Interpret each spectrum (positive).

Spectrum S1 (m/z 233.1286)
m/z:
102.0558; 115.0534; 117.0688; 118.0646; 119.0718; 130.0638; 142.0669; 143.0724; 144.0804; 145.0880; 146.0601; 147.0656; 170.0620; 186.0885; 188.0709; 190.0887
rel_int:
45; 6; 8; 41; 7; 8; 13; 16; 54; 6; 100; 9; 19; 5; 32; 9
[M+H]+ of C13H16N2O2; best candidate, uncertain: 2-(dimethylamino)-3-(1H-indol-3-yl)propanoic acid, CN(C)C(Cc1c[nH]c2ccccc12)C(=O)O. Class: Indoles and derivatives. Retention time: 1.4 min.
Candidates for C13H16N2O2 [M+H]+, with the chance of each: 2-(dimethylamino)-3-(1H-indol-3-yl)propanoic acid, CN(C)C(Cc1c[nH]c2ccccc12)C(=O)O 0.64 | none of these 0.36
Assigned peaks: 188.0709 C11H10NO2+ (loss of C2H7N) | 170.0620 C11H8NO+ (loss of C2H9NO) | 146.0601 C9H8NO+ (loss of C4H9NO) | 144.0804 C10H10N+ (loss of C3H7NO2) | 142.0669 C10H8N+ (loss of C3H9NO2) | 118.0646 C8H8N+ | 117.0688 C9H9+ | 115.0534 C9H7+ | 102.0558 C4H8NO2+

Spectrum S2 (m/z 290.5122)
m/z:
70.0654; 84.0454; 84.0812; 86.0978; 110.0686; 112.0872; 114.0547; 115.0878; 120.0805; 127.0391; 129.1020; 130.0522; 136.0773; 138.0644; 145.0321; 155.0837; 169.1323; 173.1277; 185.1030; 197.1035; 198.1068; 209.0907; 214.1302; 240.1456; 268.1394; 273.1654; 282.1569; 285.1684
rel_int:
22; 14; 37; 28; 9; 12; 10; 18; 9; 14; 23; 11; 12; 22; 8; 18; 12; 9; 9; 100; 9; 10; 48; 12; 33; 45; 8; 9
Fragments with one fitting formula: 86.0978 C5H12N+, 84.0812 C5H10N+, 84.0454 C4H6NO+, 70.0654 C4H8N+. Often a marker: 86.0978 (leucine or isoleucine immonium), 84.0812 (lysine or pipecolate immonium), 70.0654 (proline immonium); isomers are possible. Retention time: 0.6 min.

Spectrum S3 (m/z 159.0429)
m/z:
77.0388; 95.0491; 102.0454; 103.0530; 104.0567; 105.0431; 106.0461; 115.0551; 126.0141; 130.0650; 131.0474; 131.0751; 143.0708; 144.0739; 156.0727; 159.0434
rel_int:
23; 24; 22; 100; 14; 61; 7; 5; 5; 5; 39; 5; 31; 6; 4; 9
Neutral losses: CO to 131.0474. Fragments with one fitting formula: 115.0551 C9H7+, 77.0388 C6H5+. Retention time: 2.7 min.

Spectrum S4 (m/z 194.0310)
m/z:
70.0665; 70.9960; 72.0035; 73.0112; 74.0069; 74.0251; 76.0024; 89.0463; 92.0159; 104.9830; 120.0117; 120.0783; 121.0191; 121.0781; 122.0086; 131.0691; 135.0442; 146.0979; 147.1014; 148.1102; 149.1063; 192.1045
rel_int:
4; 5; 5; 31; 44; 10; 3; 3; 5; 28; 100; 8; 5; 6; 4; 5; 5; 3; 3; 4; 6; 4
[M+H]+ of C6H11NO2S2; best candidate, uncertain: s-allylmercaptocysteine, C=CCSSCC(N)C(=O)O. Class: Carboxylic acids and derivatives. Retention time: 0.6 min.
Candidates for C6H11NO2S2 [M+H]+, with the chance of each: s-allylmercaptocysteine, C=CCSSCC(N)C(=O)O 0.52 | C=C(C)SSCC(N)C(=O)O (in silico) 0.04 | C=CCSSNC(C)C(=O)O (in silico) 0.03 | none of these 0.41
Assigned peaks: 122.0086 C3H8NS2+ (loss of C3H4O2) | 120.0117 C3H6NO2S+ (loss of C3H6S) | 104.9830 C3H5S2+ (loss of C3H7NO2) | 92.0159 C2H6NOS+ | 74.0251 C2H4NO2+ | 74.0069 C2H4NS+ | 73.0112 C3H5S+ | 70.9960 C3H3S+ | 70.0665 C4H8N+

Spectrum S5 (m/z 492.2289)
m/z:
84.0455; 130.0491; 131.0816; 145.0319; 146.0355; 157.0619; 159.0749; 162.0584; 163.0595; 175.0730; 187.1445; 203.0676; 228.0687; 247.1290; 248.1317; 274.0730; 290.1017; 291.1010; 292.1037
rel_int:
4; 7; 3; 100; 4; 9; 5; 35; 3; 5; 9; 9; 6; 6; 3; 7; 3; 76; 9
Ion formula probably C19H34N5O10+. This spectrum alone may not be enough to confirm it. Some main peaks are unassigned, so the spectrum may be mixed. Retention time: 0.8 min.

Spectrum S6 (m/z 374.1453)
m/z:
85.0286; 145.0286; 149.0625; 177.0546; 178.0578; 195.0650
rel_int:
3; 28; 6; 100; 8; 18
Tentatively COc1cc(C=CC(=O)O)ccc1OC1OC(CO)C(O)C(O)C1O or a related isomer (C16H20O9, [M+NH4]+). Class: Organooxygen compounds. Retention time: 2.1 min.
Candidates for C16H20O9 [M+NH4]+, with the chance of each: COc1cc(C=CC(=O)O)ccc1OC1OC(CO)C(O)C(O)C1O 0.48 | Feruloyl Hexoside, COc1cc(C=CC(=O)OC2OC(CO)C(O)C(O)C2O)ccc1O 0.12 | none of these 0.40
Assigned peaks: 195.0650 C10H11O4+ | 177.0546 C10H9O3+ | 145.0286 C9H5O2+

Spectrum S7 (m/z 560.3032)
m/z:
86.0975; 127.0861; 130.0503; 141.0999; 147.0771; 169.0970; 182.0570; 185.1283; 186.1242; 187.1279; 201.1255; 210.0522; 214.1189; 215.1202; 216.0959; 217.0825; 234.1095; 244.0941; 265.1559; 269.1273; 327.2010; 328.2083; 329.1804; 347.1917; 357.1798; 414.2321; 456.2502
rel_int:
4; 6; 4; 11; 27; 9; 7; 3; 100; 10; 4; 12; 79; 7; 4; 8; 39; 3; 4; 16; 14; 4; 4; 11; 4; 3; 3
C23H42N7O9+; most likely C23H41N7O9 as [M+H]+. No structure assigned. Class: Carboxylic acids and derivatives. Retention time: 1.3 min.
Assigned peaks: 265.1559 C14H21N2O3+ | 214.1189 C9H16N3O3+ | 186.1242 C8H16N3O2+ | 182.0570 C7H8N3O3+ | 169.0970 C8H13N2O2+ | 147.0771 C5H11N2O3+ | 130.0503 C5H8NO3+ | 127.0861 C6H11N2O+ | 86.0975 C5H12N+

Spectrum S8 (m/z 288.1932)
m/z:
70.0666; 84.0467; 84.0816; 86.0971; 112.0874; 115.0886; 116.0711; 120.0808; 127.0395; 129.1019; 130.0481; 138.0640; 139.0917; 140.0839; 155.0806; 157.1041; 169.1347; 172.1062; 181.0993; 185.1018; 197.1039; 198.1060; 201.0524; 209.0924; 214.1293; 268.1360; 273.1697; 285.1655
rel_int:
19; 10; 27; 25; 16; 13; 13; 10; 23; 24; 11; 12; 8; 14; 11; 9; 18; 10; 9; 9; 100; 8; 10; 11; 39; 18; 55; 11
C13H26N3O4+; most likely C13H25N3O4 as [M+H]+. No structure assigned. This scan alone may not settle the call. Retention time: 0.6 min.
Assigned peaks: 169.1347 C9H17N2O+ | 155.0806 C7H11N2O2+ | 129.1019 C6H13N2O+ | 127.0395 C6H7O3+ | 120.0808 C8H10N+ | 116.0711 C5H10NO2+ | 112.0874 C5H10N3+ | 86.0971 C5H12N+ | 84.0816 C5H10N+ | 70.0666 C4H8N+

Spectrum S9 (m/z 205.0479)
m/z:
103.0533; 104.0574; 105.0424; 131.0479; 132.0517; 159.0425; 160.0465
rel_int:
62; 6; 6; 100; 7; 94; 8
Neutral losses: CH2O2 to 159.0425, C2H2O3 to 131.0479. Formula candidates: C9H10NaO4+ (score 0.33, explains 71%). Retention time: 2.7 min.

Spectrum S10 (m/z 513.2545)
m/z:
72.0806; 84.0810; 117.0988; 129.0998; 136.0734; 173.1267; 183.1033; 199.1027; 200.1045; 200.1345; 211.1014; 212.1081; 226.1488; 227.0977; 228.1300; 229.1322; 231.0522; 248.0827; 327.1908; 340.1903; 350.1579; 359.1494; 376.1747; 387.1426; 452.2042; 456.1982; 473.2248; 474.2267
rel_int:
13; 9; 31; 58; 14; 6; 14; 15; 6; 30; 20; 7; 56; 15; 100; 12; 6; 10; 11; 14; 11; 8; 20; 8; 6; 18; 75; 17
Fragments with one fitting formula: 84.0810 C5H10N+, 72.0806 C4H10N+. Retention time: 3.1 min.

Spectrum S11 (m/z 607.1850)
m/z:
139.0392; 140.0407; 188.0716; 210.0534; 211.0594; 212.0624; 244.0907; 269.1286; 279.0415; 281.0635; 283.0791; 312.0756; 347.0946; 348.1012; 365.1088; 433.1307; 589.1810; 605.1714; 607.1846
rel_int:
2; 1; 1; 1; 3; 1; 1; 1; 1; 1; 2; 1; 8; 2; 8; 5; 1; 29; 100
Composition C23H36NaO17+; not identified further. This ion alone may not settle the call. Retention time: 1.3 min.

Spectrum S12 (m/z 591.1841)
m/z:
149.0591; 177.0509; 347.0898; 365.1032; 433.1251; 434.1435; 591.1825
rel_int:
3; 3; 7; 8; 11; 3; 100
Formula candidates: C27H31N2O13+ (score 0.12, explains 100%). Retention time: 2.7 min.

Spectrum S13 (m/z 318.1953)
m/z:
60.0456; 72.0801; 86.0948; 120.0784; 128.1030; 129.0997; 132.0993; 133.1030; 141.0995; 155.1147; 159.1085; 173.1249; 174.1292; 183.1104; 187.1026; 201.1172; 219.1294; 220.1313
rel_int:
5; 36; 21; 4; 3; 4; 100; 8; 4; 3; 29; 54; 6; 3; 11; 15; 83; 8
Fragments with one fitting formula: 72.0801 C4H10N+, 60.0456 C2H6NO+. Retention time: 3.1 min.

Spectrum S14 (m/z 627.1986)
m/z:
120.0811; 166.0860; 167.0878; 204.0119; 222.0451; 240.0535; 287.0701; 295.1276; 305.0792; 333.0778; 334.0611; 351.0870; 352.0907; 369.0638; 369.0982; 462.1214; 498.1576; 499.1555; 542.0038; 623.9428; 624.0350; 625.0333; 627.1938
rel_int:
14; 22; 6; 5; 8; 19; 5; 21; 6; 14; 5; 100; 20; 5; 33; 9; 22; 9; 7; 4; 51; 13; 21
Neutral losses: C5H7NO3 to 498.1576. Fragments with one fitting formula: 120.0811 C8H10N+. Retention time: 1.6 min.

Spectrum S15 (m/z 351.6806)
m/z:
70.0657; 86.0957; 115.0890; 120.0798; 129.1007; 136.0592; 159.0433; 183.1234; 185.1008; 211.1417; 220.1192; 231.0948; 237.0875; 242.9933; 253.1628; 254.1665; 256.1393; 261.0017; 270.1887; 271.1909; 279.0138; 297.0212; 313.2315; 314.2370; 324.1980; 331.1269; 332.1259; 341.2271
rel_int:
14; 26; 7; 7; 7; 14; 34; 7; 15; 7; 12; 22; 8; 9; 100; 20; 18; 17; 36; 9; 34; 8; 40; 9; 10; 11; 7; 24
Fragments with one fitting formula: 86.0957 C5H12N+, 70.0657 C4H8N+. Often a marker: 86.0957 (leucine or isoleucine immonium); isomers are possible. Retention time: 2.8 min.

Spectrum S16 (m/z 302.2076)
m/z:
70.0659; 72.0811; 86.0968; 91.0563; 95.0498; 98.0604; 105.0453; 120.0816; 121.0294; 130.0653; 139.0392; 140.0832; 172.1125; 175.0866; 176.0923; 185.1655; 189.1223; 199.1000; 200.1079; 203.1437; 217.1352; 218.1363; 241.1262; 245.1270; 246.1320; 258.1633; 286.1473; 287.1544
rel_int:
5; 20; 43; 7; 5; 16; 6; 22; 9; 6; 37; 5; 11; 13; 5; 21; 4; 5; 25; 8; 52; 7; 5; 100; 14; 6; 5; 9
Ion formula probably C14H28N3O4+. Retention time: 0.8 min.
Assigned peaks: 217.1352 C13H17N2O+ (loss of CH11NO3) | 189.1223 C8H17N2O3+ | 185.1655 C10H21N2O+ | 172.1125 C12H14N+ | 140.0832 C6H10N3O+ | 139.0392 C7H7O3+ | 130.0653 C9H8N+ | 121.0294 C7H5O2+ | 120.0816 C8H10N+ | 105.0453 C6H5N2+ | 98.0604 C5H8NO+ | 95.0498 C6H7O+ | 86.0968 C5H12N+ | 72.0811 C4H10N+ | 70.0659 C4H8N+

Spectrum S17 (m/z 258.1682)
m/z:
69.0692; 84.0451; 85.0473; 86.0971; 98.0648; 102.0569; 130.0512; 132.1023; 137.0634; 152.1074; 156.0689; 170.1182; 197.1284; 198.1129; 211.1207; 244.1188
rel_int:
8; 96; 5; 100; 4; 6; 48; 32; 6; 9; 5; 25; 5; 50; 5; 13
Fragments with one fitting formula: 86.0971 C5H12N+, 69.0692 C5H9+. Often a marker: 86.0971 (leucine or isoleucine immonium); isomers are possible. Formula candidates: C13H24NO4+ (score 0.31, explains 75%). Retention time: 1.0 min.

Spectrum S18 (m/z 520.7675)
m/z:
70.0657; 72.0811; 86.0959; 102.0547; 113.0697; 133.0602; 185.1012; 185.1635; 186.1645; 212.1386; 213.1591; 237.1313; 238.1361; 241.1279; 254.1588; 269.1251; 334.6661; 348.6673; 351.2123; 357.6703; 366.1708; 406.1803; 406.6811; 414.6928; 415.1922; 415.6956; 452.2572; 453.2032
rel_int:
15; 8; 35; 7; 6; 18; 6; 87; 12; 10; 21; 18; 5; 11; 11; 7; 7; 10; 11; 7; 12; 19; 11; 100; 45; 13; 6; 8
Fragments with one fitting formula: 102.0547 C4H8NO2+, 86.0959 C5H12N+, 72.0811 C4H10N+, 70.0657 C4H8N+. Often a marker: 86.0959 (leucine or isoleucine immonium); isomers are possible. Retention time: 2.7 min.

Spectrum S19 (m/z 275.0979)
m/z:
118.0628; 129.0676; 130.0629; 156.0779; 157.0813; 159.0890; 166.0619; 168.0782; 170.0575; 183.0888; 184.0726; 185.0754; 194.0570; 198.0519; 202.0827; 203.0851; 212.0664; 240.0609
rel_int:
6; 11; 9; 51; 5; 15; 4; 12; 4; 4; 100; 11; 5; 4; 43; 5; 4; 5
Formula candidates: C9H15N4O6+ (score 0.42, explains 88%). Retention time: 3.0 min.

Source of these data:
Source given for the study: food metagenome
Mass spectrometer: maXis
Extract: ethanol-water (19:1)
Material: Hummus
Setting: solid material, frozen
Method: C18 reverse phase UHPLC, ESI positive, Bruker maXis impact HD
Food category: food_source_plant
Study: GFOP - Food - Beverage - Data set 1
Repository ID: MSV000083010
